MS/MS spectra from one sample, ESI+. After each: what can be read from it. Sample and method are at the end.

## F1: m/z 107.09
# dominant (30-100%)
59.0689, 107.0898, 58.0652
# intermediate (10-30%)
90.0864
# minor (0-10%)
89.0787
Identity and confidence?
Best ion formula, uncertain: C4H12NO2+. The selected precursor is its M+1 isotope peak. RT = 585 s

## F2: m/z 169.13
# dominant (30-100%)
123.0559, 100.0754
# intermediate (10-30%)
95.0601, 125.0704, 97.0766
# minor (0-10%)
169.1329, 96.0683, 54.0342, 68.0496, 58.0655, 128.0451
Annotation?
Low-mass fragments fit 95.0601 C5H7N2+, 58.0655 C3H8N+. RT = 571 s

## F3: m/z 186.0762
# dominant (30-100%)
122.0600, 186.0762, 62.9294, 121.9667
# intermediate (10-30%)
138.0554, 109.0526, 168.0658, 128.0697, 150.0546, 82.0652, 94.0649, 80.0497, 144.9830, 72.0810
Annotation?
Low-mass fragments fit 168.0658 C8H10NO3+, 138.0554 C7H8NO2+, 122.0600 C7H8NO+, 94.0649 C6H8N+, 82.0652 C5H8N+, 80.0497 C5H6N+, 72.0810 C4H10N+. RT = 576 s

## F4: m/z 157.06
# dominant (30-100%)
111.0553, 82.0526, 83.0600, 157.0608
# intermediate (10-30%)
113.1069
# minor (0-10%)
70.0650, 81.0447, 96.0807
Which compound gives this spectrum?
Low-mass fragments fit 111.0553 C5H7N2O+, 83.0600 C4H7N2+, 81.0447 C4H5N2+, 70.0650 C4H8N+. RT = 594 s

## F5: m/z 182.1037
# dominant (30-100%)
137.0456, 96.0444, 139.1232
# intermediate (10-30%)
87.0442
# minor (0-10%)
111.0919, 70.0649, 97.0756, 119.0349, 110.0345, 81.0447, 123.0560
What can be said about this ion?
Low-mass fragments fit 137.0456 C5H5N4O+, 111.0919 C6H11N2+, 110.0345 C4H4N3O+, 97.0756 C5H9N2+, 81.0447 C4H5N2+. RT = 573 s

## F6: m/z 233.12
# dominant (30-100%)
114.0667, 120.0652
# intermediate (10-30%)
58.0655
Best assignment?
Low-mass fragments fit 120.0652 C4H10NO3+. RT = 588 s

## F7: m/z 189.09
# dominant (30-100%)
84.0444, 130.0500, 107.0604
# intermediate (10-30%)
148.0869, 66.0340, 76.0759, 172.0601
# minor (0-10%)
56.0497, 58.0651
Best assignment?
Low-mass fragments fit 148.0869 C8H10N3+, 66.0340 C4H4N+, 56.0497 C3H6N+. RT = 594 s

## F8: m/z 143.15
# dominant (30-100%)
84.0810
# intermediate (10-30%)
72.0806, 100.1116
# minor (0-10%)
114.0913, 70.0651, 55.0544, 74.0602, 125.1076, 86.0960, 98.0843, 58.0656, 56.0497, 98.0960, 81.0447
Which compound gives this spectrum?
Unknown. RT = 573 s

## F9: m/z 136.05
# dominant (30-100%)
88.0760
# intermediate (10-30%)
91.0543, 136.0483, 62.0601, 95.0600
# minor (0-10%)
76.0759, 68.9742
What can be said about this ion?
Low-mass fragments fit 91.0543 C7H7+. Possible markers: 91.0543 (benzyl or tropylium). RT = 591 s

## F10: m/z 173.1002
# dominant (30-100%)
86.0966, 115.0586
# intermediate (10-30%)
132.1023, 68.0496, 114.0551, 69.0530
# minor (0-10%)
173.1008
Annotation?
Likely formula C8H13NO3 ([M+H]+, ion C8H14NO3+). Likely class: Carboxylic acids and derivatives. The selected precursor is its M+1 isotope peak. RT = 571 s

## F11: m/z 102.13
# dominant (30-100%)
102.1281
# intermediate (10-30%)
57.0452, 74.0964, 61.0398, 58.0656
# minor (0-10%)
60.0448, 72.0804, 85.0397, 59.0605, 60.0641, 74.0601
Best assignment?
Low-mass fragments fit 58.0656 C3H8N+. RT = 586 s

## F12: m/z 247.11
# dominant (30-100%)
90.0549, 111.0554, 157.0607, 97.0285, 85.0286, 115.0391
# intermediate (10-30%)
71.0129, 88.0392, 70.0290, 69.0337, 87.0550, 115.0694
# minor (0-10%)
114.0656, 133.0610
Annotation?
Low-mass fragments fit 157.0607 C6H9N2O3+, 115.0391 C5H7O3+, 111.0554 C5H7N2O+, 97.0285 C5H5O2+, 90.0549 C3H8NO2+, 88.0392 C3H6NO2+, 85.0286 C4H5O2+, 71.0129 C3H3O2+. RT = 571 s

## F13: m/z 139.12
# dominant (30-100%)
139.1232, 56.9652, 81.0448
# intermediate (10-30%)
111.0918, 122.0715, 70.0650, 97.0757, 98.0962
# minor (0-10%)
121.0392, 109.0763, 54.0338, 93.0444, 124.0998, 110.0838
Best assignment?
No confident match or formula. RT = 579 s

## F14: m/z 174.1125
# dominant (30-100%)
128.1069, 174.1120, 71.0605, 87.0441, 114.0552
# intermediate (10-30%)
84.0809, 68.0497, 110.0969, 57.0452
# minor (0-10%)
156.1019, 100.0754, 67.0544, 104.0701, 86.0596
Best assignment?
Low-mass fragments fit 156.1019 C8H14NO2+, 128.1069 C7H14NO+, 114.0552 C5H8NO2+, 110.0969 C7H12N+, 100.0754 C5H10NO+, 87.0441 C4H7O2+, 84.0809 C5H10N+, 68.0497 C4H6N+. Possible markers: 84.0809 (lysine or pipecolate immonium). RT = 587 s

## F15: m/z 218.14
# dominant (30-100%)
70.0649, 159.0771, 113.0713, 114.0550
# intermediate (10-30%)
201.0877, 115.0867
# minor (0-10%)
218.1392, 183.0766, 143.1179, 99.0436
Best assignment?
Low-mass fragments fit 114.0550 C5H8NO2+, 70.0649 C4H8N+. Possible markers: 70.0649 (proline immonium). RT = 587 s

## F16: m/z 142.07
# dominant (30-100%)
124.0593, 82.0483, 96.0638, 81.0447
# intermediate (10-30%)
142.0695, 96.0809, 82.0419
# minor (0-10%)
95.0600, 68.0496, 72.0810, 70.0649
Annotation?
Low-mass fragments fit 96.0809 C6H10N+. RT = 577 s

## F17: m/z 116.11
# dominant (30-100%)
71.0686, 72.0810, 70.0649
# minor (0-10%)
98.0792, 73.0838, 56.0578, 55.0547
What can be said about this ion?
No annotation. RT = 575 s

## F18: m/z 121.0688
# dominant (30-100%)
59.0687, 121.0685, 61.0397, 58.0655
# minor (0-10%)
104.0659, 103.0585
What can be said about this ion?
Composition C4H10NO3+; not identified further. The selected precursor is its M+1 isotope peak. RT = 592 s

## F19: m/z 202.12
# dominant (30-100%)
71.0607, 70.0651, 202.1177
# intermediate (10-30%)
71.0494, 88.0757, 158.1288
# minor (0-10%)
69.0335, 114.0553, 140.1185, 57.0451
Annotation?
Low-mass fragments fit 158.1288 C7H16N3O+, 114.0553 C5H8NO2+, 88.0757 C4H10NO+, 71.0607 C3H7N2+, 71.0494 C4H7O+, 70.0651 C4H8N+, 69.0335 C4H5O+. Possible markers: 70.0651 (proline immonium). RT = 589 s

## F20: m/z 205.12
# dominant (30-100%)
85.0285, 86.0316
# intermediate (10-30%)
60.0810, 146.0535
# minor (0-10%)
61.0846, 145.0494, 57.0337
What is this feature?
Low-mass fragments fit 85.0285 C4H5O2+, 60.0810 C3H10N+. Possible markers: 85.0285 (the acylcarnitine marker). RT = 572 s

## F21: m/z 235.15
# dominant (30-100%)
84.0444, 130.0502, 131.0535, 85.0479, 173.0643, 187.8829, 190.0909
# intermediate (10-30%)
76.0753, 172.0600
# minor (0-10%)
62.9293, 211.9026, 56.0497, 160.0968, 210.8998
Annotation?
Unassigned. RT = 582 s

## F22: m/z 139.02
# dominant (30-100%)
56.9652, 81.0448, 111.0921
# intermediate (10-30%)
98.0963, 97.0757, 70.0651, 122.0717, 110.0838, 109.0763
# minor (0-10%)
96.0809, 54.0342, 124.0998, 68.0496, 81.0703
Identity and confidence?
Unknown. RT = 572 s

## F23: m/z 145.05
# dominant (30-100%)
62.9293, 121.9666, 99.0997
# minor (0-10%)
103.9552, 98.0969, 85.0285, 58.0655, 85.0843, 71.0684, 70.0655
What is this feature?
Low-mass fragments fit 85.0285 C4H5O2+. RT = 574 s

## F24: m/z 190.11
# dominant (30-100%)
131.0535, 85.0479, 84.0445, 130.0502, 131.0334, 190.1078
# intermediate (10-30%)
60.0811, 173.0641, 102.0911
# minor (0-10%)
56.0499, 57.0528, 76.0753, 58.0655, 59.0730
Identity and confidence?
Low-mass fragments fit 60.0811 C3H10N+, 56.0499 C3H6N+. RT = 585 s

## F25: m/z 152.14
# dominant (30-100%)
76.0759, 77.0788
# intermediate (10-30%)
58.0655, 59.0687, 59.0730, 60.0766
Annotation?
Low-mass fragments fit 76.0759 C3H10NO+, 58.0655 C3H8N+. RT = 576 s

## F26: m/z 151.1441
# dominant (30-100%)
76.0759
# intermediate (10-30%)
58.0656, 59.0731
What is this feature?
The ion at 76.0759 would be the monomer if this is a proton-bound dimer. Low-mass fragments fit 76.0759 C3H10NO+. RT = 590 s

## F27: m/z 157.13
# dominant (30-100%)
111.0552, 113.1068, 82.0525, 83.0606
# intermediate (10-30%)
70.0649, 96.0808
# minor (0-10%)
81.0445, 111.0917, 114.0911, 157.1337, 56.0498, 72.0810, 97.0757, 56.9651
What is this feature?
Low-mass fragments fit 113.1068 C6H13N2+. RT = 588 s

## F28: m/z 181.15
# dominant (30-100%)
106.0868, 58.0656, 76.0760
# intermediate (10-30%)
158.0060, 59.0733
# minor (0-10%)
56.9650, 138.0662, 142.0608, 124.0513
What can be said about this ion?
No confident match or formula. RT = 582 s

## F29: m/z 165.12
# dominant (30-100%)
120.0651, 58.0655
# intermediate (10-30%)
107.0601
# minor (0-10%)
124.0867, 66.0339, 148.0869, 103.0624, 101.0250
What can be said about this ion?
Unassigned. RT = 583 s

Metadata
Species: Homo sapiens
Acquired on: Q Exactive
Study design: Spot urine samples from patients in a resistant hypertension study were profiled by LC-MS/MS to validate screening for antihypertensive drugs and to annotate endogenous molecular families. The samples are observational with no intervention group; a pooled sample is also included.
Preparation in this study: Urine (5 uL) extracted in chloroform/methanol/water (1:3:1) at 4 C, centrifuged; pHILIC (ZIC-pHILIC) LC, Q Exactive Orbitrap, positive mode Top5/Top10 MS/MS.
Run details: extract: chloroform/methanol/water (1:3:1); smoking: ExSmoker; clinical group: resistant hypertension patients; method: pHILIC, Q Exactive, positive mode MS/MS; material: urine
Title: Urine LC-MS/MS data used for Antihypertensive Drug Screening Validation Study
